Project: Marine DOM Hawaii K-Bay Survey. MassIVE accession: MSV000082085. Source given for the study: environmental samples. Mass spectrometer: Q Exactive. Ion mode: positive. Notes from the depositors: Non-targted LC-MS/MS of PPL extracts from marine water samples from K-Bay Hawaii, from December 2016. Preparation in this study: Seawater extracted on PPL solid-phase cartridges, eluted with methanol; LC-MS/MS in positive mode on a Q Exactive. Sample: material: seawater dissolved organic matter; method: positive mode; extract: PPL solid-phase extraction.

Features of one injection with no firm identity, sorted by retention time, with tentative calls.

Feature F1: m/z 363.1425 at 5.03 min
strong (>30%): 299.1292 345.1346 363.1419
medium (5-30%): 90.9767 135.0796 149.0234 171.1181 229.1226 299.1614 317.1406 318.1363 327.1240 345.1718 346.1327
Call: Ion C19H23O7+, likely [M+H]+ of C19H22O7; structure open. Estimated probability 0.71.
Annotated peaks: m/z 363.1419 precursor | m/z 345.1346 C19H21O6+ | m/z 327.1240 C19H19O5+ | m/z 317.1406 C18H21O5+ | m/z 299.1292 C18H19O4+ | m/z 229.1226 C15H17O2+ | m/z 171.1181 C13H15+ | m/z 149.0234 C8H5O3+ | m/z 135.0796 C9H11O+

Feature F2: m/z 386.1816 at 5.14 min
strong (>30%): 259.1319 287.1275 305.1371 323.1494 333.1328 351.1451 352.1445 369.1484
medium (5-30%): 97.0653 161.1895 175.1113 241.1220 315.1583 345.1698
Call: Best ion formula, uncertain: C18H28NO8+. Estimated probability 0.80.
Annotated peaks: m/z 351.1451 C18H23O7+ | m/z 333.1328 C18H21O6+ | m/z 323.1494 C17H23O6+ | m/z 305.1371 C17H21O5+ | m/z 287.1275 C17H19O4+ | m/z 259.1319 C16H19O3+ | m/z 241.1220 C16H17O2+ | m/z 175.1113 C12H15O+ | m/z 97.0653 C6H9O+

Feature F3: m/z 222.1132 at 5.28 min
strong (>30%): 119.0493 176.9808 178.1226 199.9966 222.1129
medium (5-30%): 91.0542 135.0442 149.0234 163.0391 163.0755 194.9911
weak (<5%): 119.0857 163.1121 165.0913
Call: Best ion formula, uncertain: C12H16NO3+. Estimated probability 0.79.
Annotated peaks: m/z 222.1129 precursor | m/z 178.1226 C11H16NO+ | m/z 165.0913 C10H13O2+ | m/z 163.1121 C11H15O+ | m/z 163.0755 C10H11O2+ | m/z 163.0391 C9H7O3+ | m/z 149.0234 C8H5O3+ | m/z 135.0442 C8H7O2+ | m/z 119.0857 C9H11+ | m/z 119.0493 C8H7O+ | m/z 91.0542 C7H7+

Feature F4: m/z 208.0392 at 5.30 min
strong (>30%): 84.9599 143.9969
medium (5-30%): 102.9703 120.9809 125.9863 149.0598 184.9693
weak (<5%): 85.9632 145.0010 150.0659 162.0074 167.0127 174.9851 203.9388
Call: Reads as calcium adduct ion (CaC7H10N3O2+). Estimated probability 0.80.

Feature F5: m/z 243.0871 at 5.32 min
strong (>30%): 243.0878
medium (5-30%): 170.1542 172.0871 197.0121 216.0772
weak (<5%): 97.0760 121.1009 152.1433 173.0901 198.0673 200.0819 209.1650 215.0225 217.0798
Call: Likely lumichrome, Cc1cc2nc3[nH]c(=O)[nH]c(=O)c3nc2cc1C (C12H10N4O2, [M+H]+). Class: Pteridines and derivatives. Estimated probability 0.87.
Structure candidates for C12H10N4O2 [M+H]+, most likely first: lumichrome, Cc1cc2nc3[nH]c(=O)[nH]c(=O)c3nc2cc1C (0.87) | none of these (0.13)
Annotated peaks: m/z 243.0878 precursor | m/z 216.0772 C11H10N3O2+ | m/z 200.0819 C11H10N3O+ | m/z 198.0673 C11H8N3O+ | m/z 172.0871 C10H10N3+

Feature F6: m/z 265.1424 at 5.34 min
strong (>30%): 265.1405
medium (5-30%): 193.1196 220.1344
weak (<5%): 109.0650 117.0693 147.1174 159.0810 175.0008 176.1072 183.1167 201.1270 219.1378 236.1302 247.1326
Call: Neutral losses: H2O to 247.1326, CH2O2 to 219.1378, CH2O2 + H2O to 201.1270.

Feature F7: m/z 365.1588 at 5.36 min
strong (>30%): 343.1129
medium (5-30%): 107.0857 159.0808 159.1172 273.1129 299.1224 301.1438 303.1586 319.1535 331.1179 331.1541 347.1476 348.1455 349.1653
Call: Best ion formula, uncertain: C19H25O7+.

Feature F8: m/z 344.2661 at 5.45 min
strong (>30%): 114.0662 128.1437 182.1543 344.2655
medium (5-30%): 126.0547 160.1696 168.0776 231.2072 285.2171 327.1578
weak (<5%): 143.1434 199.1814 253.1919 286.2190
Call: Unknown.

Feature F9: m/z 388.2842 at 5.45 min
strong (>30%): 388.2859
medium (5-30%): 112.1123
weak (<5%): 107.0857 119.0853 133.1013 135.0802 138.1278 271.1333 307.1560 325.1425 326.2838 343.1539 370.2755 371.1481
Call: Best ion formula, uncertain: C24H38NO3+. Estimated probability 0.83.
Annotated peaks: m/z 388.2859 precursor | m/z 370.2755 C24H36NO2+ | m/z 326.2838 C23H36N+ | m/z 138.1278 C9H16N+ | m/z 135.0802 C9H11O+ | m/z 133.1013 C10H13+ | m/z 119.0853 C9H11+ | m/z 112.1123 C7H14N+ | m/z 107.0857 C8H11+

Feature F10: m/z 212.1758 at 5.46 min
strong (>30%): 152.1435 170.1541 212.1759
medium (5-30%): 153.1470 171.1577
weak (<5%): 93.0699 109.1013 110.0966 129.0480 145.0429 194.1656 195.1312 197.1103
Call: Ion C11H22N3O+, likely [M+H]+ of C11H21N3O; structure open. This scan alone may not settle the call. Estimated probability 0.76.
Annotated peaks: m/z 212.1759 precursor | m/z 170.1541 C10H20NO+ | m/z 152.1435 C10H18N+

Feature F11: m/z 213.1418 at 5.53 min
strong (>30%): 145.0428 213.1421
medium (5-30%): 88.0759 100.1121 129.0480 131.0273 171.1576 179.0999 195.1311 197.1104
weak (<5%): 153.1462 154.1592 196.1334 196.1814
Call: Neutral losses: H2O to 195.1311.

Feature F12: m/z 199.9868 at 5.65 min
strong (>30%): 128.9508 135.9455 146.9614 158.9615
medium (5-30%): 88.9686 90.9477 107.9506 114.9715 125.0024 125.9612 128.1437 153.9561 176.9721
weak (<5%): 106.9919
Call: Reads as inorganic or metal-containing ion. Estimated probability 0.80.

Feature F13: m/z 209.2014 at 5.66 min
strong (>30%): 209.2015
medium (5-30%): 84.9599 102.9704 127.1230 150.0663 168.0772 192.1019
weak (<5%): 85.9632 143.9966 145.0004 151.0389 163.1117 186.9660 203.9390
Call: Best ion formula, uncertain: C13H25N2+.

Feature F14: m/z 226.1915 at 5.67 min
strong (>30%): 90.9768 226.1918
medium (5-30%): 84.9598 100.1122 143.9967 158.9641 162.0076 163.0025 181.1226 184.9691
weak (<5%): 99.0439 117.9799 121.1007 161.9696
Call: The ion is C12H24N3O+. This ion alone may not settle the call.

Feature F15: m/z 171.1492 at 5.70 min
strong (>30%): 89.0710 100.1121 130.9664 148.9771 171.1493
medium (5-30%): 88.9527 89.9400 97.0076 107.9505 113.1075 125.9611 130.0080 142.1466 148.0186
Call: Ion C9H19N2O+, likely [M+H]+ of C9H18N2O; structure open. Some main peaks are unassigned, so the spectrum may be mixed.

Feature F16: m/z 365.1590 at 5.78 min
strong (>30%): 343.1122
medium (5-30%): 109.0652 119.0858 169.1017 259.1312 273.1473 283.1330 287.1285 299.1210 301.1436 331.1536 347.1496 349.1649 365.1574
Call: Best ion formula, uncertain: C19H25O7+. This scan alone may not settle the call. Some main peaks are unassigned, so the spectrum may be mixed.

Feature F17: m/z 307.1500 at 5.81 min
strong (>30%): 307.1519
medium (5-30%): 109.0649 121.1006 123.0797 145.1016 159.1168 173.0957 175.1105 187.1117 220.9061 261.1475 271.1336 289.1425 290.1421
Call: Best ion formula, uncertain: C15H24NaO5+. This scan alone may not settle the call. Estimated probability 0.73.
Annotated peaks: m/z 307.1519 precursor | m/z 289.1425 C15H22NaO4+ | m/z 261.1475 C14H22NaO3+ | m/z 187.1117 C13H15O+ | m/z 175.1105 C10H16NaO+ | m/z 173.0957 C12H13O+ | m/z 159.1168 C12H15+ | m/z 145.1016 C11H13+ | m/z 123.0797 C8H11O+ | m/z 121.1006 C9H13+ | m/z 109.0649 C7H9O+

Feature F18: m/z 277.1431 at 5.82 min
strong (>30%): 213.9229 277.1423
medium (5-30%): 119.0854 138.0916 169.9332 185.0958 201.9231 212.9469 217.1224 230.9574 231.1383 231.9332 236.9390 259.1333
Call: Reads as inorganic or metal-containing ion. Estimated probability 0.80.

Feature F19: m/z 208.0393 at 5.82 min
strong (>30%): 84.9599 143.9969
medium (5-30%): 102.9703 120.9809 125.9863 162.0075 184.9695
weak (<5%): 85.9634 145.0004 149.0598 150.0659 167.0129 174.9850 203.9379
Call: Reads as calcium adduct ion (CaC7H10N3O2+). Estimated probability 0.80.

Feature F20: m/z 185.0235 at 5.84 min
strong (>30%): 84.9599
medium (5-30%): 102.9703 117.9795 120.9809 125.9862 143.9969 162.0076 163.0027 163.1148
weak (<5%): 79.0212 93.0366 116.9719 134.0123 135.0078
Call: Reads as calcium adduct ion (CaC5H9N2O3+). Estimated probability 0.93.

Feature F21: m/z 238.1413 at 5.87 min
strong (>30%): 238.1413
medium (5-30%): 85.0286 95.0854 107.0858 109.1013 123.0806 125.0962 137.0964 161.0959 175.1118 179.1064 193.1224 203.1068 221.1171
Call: Ion C11H21NNaO3+, likely [M+Na]+ of C11H21NO3; structure open. This scan alone may not settle the call. Estimated probability 0.71.
Annotated peaks: m/z 238.1413 precursor | m/z 179.1064 C11H15O2+ | m/z 161.0959 C11H13O+ | m/z 137.0964 C9H13O+ | m/z 125.0962 C8H13O+ | m/z 123.0806 C8H11O+ | m/z 109.1013 C8H13+ | m/z 107.0858 C8H11+ | m/z 95.0854 C7H11+ | m/z 85.0286 C4H5O2+

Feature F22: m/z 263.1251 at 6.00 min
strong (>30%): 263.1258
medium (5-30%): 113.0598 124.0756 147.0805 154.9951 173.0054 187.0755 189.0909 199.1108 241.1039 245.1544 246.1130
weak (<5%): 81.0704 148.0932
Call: The ion is C15H19O4+. This scan alone may not settle the call.

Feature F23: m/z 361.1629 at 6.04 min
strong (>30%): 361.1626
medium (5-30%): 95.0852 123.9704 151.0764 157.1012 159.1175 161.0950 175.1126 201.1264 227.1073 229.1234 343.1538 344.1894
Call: Ion C20H25O6+, likely [M+H]+ of C20H24O6; structure open. This scan alone may not settle the call. Estimated probability 0.72.
Annotated peaks: m/z 361.1626 precursor | m/z 343.1538 C20H23O5+ | m/z 229.1234 C15H17O2+ | m/z 227.1073 C15H15O2+ | m/z 201.1264 C14H17O+ | m/z 175.1126 C12H15O+ | m/z 161.0950 C11H13O+ | m/z 159.1175 C12H15+ | m/z 157.1012 C12H13+ | m/z 151.0764 C9H11O2+ | m/z 95.0852 C7H11+

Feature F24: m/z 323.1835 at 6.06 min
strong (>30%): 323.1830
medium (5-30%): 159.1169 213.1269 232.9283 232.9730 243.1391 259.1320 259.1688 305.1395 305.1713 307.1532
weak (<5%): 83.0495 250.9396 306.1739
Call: Best ion formula, uncertain: C18H27O5+. This scan alone may not settle the call. Estimated probability 0.67.
Annotated peaks: m/z 323.1830 precursor | m/z 307.1532 C17H23O5+ | m/z 259.1688 C17H23O2+ | m/z 259.1320 C16H19O3+ | m/z 243.1391 C16H19O2+ | m/z 213.1269 C15H17O+ | m/z 159.1169 C12H15+ | m/z 83.0495 C5H7O+

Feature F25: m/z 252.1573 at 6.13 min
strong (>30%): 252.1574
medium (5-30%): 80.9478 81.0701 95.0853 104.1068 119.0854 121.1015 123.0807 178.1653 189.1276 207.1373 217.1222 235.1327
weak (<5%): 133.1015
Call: Neutral losses: CH3NO to 207.1373. Tentative formulas, best first: C14H22NO3+ (88% of fragment height). Under C14H22NO3+: fragments: 235.1327 C14H19O3+, 217.1222 C14H17O2+, 207.1373 C13H19O2+, 189.1276 C13H17O+, 133.1015 C10H13+, 123.0807 C8H11O+, 121.1015 C9H13+, 119.0854 C9H11+, 104.1068 C5H14NO+, 95.0853 C7H11+, 81.0701 C6H9+.

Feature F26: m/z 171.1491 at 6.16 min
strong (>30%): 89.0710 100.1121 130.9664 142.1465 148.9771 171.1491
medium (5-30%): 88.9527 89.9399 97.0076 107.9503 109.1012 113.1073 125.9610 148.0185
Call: Ion C9H19N2O+, likely [M+H]+ of C9H18N2O; structure open. Some main peaks are unassigned, so the spectrum may be mixed.

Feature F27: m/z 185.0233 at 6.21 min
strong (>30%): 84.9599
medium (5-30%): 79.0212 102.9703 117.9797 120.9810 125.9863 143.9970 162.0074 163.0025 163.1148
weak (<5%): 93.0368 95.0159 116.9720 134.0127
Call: Reads as calcium adduct ion (CaC5H9N2O3+). This scan alone may not settle the call. Estimated probability 0.91.

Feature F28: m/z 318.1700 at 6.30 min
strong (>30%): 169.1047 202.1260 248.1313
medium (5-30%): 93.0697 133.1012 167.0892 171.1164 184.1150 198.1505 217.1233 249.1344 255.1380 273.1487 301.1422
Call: Neutral losses: NH3 to 301.1422, CH3NO to 273.1487.

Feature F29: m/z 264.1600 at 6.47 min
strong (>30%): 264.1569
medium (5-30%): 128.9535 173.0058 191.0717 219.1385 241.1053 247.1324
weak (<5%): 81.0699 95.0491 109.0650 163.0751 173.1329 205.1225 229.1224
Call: Neutral losses: NH3 to 247.1324, H2O + NH3 to 229.1224, CH3NO to 219.1385. Tentative formulas, best first: C15H22NO3+ (77% of fragment height). Under C15H22NO3+: assigned ions: 247.1324 C15H19O3+, 229.1224 C15H17O2+, 219.1385 C14H19O2+, 205.1225 C13H17O2+, 191.0717 C11H11O3+, 173.1329 C13H17+, 163.0751 C10H11O2+, 109.0650 C7H9O+, 95.0491 C6H7O+, 81.0699 C6H9+.
